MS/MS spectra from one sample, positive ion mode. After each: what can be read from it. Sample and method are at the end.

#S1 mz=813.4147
311.1753;100 [C19H23N2O2+]
341.1870;97
70.0656;87 [C4H8N+]
86.0966;67 [C5H12N+]
369.1805;44
482.2661;36
116.0708;34 [C5H10NO2+]
339.1723;29
120.0809;27 [C8H10N+]
359.1979;27
Assignment: Ion formula probably C37H58N8NaO11+. This ion alone may not settle the call. RT = 3.3 min

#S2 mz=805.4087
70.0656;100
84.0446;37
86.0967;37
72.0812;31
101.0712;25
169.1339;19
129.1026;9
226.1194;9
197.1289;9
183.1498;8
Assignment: Low-mass fragments fit 169.1339 C9H17N2O+, 129.1026 C6H13N2O+, 101.0712 C4H9N2O+, 86.0967 C5H12N+, 84.0446 C4H6NO+, 72.0812 C4H10N+, 70.0656 C4H8N+. Commonly read as 86.0967 (leucine or isoleucine immonium), 84.0446 (glutamate or glutamine fragment), 70.0656 (proline immonium), though other structures fit. RT = 3.1 min

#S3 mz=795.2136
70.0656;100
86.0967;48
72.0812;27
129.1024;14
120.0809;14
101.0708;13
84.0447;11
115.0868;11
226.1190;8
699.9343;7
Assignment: Low-mass fragments fit 129.1024 C6H13N2O+, 120.0809 C8H10N+, 115.0868 C5H11N2O+, 101.0708 C4H9N2O+, 86.0967 C5H12N+, 84.0447 C4H6NO+, 72.0812 C4H10N+, 70.0656 C4H8N+. Commonly read as 86.0967 (leucine or isoleucine immonium), 70.0656 (proline immonium), though other structures fit. RT = 3.1 min

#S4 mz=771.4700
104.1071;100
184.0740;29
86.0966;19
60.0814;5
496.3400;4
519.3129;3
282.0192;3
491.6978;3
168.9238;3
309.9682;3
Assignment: Low-mass fragments fit 104.1071 C5H14NO+, 86.0966 C5H12N+. Commonly read as 104.1071 (choline), though other structures fit. RT = 6.2 min

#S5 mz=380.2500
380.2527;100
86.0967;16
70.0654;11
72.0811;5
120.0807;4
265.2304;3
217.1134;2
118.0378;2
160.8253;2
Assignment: Low-mass fragments fit 120.0807 C8H10N+, 86.0967 C5H12N+, 72.0811 C4H10N+, 70.0654 C4H8N+. Commonly read as 120.0807 (phenylalanine immonium), 86.0967 (leucine or isoleucine immonium), 70.0654 (proline immonium), though other structures fit. RT = 3.5 min

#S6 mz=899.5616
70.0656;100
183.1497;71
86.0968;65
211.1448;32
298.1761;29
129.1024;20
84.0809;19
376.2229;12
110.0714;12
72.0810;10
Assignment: Low-mass fragments fit 129.1024 C6H13N2O+, 110.0714 C5H8N3+, 86.0968 C5H12N+, 84.0809 C5H10N+, 72.0810 C4H10N+, 70.0656 C4H8N+. Commonly read as 86.0968 (leucine or isoleucine immonium), 84.0809 (lysine or pipecolate immonium), 70.0656 (proline immonium), though other structures fit. RT = 4.2 min

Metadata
Sample origin: Mus musculus
Acquired on: Q Exactive
Preparation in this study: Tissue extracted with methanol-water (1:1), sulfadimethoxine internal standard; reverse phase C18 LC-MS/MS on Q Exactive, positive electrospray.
Extract: methanol-water (1:1)
Method: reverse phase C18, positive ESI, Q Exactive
Material: stomach
Title: ABX 3D Mouse Plates 1-16
Accession: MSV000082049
